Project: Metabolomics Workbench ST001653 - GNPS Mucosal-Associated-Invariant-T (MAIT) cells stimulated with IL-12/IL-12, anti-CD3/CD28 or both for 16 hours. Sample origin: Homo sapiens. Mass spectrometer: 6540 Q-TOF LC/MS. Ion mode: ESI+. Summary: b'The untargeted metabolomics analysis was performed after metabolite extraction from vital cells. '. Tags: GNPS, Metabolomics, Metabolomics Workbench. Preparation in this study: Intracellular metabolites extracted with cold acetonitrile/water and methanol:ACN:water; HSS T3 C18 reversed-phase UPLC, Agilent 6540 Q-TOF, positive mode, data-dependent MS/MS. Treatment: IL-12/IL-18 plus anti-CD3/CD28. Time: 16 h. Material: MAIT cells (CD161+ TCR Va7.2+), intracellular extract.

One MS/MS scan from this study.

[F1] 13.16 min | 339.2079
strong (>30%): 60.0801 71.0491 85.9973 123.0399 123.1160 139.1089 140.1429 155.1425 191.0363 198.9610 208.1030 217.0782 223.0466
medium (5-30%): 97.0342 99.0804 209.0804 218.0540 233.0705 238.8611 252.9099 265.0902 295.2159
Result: Low-mass fragments fit 140.1429 C9H18N+, 123.1160 C9H15+, 60.0801 C3H10N+.
